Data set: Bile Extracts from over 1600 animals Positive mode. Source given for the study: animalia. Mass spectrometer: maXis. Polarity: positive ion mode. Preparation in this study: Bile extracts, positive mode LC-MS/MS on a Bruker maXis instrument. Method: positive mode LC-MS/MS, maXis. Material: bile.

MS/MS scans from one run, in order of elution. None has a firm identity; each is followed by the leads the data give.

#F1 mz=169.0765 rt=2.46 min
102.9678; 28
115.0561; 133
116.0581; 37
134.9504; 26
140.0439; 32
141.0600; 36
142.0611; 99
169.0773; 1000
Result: Composition C11H9N2+; not identified further. A better scan would help confirm this.

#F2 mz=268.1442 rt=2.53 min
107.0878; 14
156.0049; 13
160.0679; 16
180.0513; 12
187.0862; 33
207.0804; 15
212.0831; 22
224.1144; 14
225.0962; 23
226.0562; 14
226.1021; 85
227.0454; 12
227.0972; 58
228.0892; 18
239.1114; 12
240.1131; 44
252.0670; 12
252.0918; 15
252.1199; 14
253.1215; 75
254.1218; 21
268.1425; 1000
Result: Best ion formula, uncertain: C16H18N3O+.

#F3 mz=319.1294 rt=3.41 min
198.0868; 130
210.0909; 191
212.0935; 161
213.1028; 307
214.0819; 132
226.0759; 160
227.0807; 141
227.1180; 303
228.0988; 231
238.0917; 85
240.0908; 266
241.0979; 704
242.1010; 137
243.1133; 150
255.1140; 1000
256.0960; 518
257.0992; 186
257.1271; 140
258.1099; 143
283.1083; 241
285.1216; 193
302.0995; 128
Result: Likely formula C16H18N2O5 ([M+H]+, ion C16H19N2O5+).
Peak formulas, by exact mass: m/z 210.0909 C14H12NO+ loss of C2H7NO4 | m/z 212.0935 C13H12N2O+• | m/z 213.1028 C13H13N2O+ loss of C3H6O4 | m/z 227.0807 C13H11N2O2+ loss of C3H8O3 | m/z 227.1180 C14H15N2O+ loss of C2H4O4 | m/z 228.0988 C11H16O5+• | m/z 240.0908 C14H12N2O2+• | m/z 241.0979 C14H13N2O2+ loss of C2H6O3 | m/z 243.1133 C14H15N2O2+ loss of C2H4O3 | m/z 255.1140 C15H15N2O2+ loss of CH2O2 + H2O | m/z 256.0960 C15H14NO3+ loss of CH5NO2 | m/z 257.1271 C15H17N2O2+ loss of CH2O3 | m/z 283.1083 C16H15N2O3+ loss of 2 H2O

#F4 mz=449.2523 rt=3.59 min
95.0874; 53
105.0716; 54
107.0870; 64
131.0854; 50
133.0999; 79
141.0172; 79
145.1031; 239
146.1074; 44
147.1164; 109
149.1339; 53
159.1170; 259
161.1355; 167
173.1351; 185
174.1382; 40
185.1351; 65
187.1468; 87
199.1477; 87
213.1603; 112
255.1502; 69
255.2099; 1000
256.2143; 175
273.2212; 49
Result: Tentatively Androsterone glucuronide, CC12CCC3C(CCC4CC(OC5OC(C(=O)O)C(O)C(O)C5O)CCC43C)C1CCC2=O or a related isomer (C25H38O8, [M+H-H2O]+). Class: Steroids and steroid derivatives. A better scan would help confirm this.
Peak formulas, by exact mass: m/z 131.0854 C10H11+ | m/z 141.0172 C6H5O4+ | m/z 147.1164 C11H15+ | m/z 159.1170 C12H15+ | m/z 187.1468 C14H19+ | m/z 199.1477 C15H19+ | m/z 255.2099 C19H27+ loss of C6H10O7 | m/z 273.2212 C19H29O+ loss of C6H8O6
Ranked candidates for C25H38O8 [M+H-H2O]+: Androsterone glucuronide, CC12CCC3C(CCC4CC(OC5OC(C(=O)O)C(O)C(O)C5O)CCC43C)C1CCC2=O 54% | CC12CCC3C(CCC4CC(OC(=O)C(O)C(O)C(O)C(O)C=O)CCC43C)C1CCC2=O 5% | 5alpha-dihydrotestosterone 17-O-(beta-glucuronate), CC12CCC(=O)CC1CCC1C2CCC2(C)C(OC3OC(C(=O)O)C(O)C(O)C3O)CCC12 4% | not listed 37%

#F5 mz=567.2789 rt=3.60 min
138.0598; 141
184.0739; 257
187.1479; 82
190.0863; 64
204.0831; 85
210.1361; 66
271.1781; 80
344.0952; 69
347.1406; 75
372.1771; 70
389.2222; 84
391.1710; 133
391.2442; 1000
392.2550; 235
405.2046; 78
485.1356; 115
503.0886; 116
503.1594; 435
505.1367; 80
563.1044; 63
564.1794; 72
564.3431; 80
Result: Likely formula C27H44O11 ([M+Na]+, ion C27H44NaO11+). A better scan would help confirm this.
Peak formulas, by exact mass: m/z 184.0739 C9H12O4+• | m/z 187.1479 C14H19+ | m/z 391.1710 C19H28NaO7+ loss of C8H16O4 | m/z 391.2442 C21H36NaO5+ loss of C6H8O6

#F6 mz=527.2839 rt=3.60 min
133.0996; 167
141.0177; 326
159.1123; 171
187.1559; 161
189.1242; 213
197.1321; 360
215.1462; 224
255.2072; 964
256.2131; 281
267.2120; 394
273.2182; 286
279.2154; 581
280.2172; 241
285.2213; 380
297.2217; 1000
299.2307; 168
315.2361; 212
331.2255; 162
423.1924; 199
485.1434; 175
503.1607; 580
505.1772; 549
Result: Best ion formula, uncertain: C27H43O10+. Much of the strong signal is not assigned to this ion.

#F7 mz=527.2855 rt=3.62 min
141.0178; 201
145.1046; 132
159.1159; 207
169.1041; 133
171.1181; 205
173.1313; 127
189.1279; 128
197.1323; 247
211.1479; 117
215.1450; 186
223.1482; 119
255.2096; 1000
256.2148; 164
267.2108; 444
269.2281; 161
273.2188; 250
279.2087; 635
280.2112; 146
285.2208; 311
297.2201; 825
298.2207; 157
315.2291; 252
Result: Likely formula C27H42O10 ([M+H]+, ion C27H43O10+).
Peak formulas, by exact mass: m/z 141.0178 C6H5O4+ | m/z 159.1159 C12H15+ | m/z 171.1181 C13H15+ | m/z 173.1313 C13H17+ | m/z 189.1279 C13H17O+ | m/z 197.1323 C15H17+ | m/z 211.1479 C16H19+ | m/z 223.1482 C17H19+ | m/z 255.2096 C19H27+ | m/z 267.2108 C20H27+ | m/z 269.2281 C20H29+ | m/z 279.2087 C21H27+ | m/z 285.2208 C20H29O+ | m/z 297.2201 C21H29O+

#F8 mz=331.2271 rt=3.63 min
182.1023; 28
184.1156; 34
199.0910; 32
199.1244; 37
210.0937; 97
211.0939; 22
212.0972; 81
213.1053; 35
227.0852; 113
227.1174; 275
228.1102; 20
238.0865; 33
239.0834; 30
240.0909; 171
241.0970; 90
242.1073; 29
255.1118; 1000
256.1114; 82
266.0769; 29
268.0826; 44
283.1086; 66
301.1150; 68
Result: Best ion formula, uncertain: C21H31O3+. A better scan would help confirm this. Much of the strong signal is not assigned to this ion.
